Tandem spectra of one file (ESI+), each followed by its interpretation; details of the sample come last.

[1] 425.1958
**Other peaks (up to 25%)** 207.069; 296.136; 147.059; 115.087; 408.188
**Main peaks (over 25%)** 295.133 [C19H19O3+]; 407.185 [C25H27O5+ (loss of H2O)]
Identity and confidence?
Best ion formula, uncertain: C25H29O6+. Retention time: 0.7 min.

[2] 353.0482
**Other peaks (up to 25%)** 199.021 [C6H8NaO6+]; 353.048 [C13H14NaO10+ precursor]; 336.041; 176.032; 181.011 [C6H6NaO5+]; 123.081; 184.097
**Main peaks (over 25%)** 335.038 [C13H12NaO9+ (loss of H2O)]; 159.005 [C7H4NaO3+]; 177.016 [C7H6NaO4+]
Annotation?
[M+Na]+ of C13H14O10; a weak lead is O=C(O)c1ccc(OC2OC(C(=O)O)C(O)C(O)C2O)cc1O or something close to it. Class: Organooxygen compounds. Retention time: 0.7 min.
Chance of each structure for C13H14O10 [M+Na]+: O=C(O)c1ccc(OC2OC(C(=O)O)C(O)C(O)C2O)cc1O (33%) | O=C(O)c1cccc(OC2OC(C(=O)O)C(O)C(O)C2O)c1O (11%) | O=C(O)c1ccc(O)cc1OC1OC(C(=O)O)C(O)C(O)C1O (5%) | O=C(O)c1cc(OC2OC(C(=O)O)C(O)C(O)C2O)ccc1O (4%) | something else (47%)

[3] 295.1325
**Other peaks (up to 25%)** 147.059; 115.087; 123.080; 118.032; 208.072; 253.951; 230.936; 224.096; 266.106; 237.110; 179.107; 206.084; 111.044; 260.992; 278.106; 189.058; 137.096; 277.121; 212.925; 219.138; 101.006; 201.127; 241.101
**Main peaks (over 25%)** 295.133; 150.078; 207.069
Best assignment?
Small ions: 137.096 C9H13O+, 115.087 C5H11N2O+, 111.044 C6H7O2+. Retention time: 0.8 min.

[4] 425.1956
**Other peaks (up to 25%)** 207.069; 296.136; 147.059; 408.188; 115.087
**Main peaks (over 25%)** 295.133 [C19H19O3+]; 407.185 [C25H27O5+ (loss of H2O)]
What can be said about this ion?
Best ion formula, uncertain: C25H29O6+. Retention time: 0.9 min.

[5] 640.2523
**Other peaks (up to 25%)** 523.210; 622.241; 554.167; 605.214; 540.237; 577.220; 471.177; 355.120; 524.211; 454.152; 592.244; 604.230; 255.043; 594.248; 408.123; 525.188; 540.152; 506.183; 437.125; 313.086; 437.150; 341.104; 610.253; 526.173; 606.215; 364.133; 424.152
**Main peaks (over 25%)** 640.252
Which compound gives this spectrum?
Mass differences fit H2O to 622.241, H2O + NH3 to 605.214, 2 H2O to 604.230, CH2O2 to 594.248. Retention time: 1.8 min.

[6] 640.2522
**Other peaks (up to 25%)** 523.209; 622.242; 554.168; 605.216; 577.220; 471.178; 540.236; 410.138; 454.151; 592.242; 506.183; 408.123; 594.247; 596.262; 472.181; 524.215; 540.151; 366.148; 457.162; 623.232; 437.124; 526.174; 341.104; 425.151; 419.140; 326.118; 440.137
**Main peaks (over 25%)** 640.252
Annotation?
Mass differences fit H2O to 622.242, H2O + NH3 to 605.216, CO2 to 596.262, CH2O2 to 594.247. Ranked ion formulas (unconfirmed): C35H39NNaO9+, score 0.30. Retention time: 1.9 min.

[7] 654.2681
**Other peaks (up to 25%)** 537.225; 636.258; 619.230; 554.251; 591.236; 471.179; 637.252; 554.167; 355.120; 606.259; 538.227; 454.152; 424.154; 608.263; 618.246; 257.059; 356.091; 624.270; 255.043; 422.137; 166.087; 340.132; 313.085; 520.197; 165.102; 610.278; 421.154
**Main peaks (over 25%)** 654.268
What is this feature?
Mass differences fit H2O to 636.258, H2O + NH3 to 619.230, 2 H2O to 618.246, CH2O2 to 608.263. Small ions: 165.102 C9H13N2O+. Ranked ion formulas (unconfirmed): C34H36N7O7+, score 0.10. Retention time: 2.0 min.

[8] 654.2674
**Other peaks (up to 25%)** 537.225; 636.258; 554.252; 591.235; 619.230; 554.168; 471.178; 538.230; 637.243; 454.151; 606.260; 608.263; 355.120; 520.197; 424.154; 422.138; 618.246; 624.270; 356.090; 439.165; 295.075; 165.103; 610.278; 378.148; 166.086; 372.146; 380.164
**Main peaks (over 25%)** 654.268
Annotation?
Mass differences fit NH3 to 637.243, H2O to 636.258, H2O + NH3 to 619.230, CH2O2 to 608.263. Small ions: 165.103 C9H13N2O+. Ranked ion formulas (unconfirmed): C36H41NNaO9+, score 0.31; C33H40N3O11+, score 0.25; C34H36N7O7+, score 0.14. Retention time: 2.1 min.

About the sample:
Organism: Streptomyces sp.
Acquired on: Q Exactive
Preparation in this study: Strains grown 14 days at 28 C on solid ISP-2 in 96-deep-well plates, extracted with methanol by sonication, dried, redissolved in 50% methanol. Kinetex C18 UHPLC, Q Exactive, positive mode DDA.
Time: 14 days
Extract: methanol
Material: culture extract
Medium: ISP-2 agar
Method: C18 reversed phase, positive mode DDA, Q Exactive
Data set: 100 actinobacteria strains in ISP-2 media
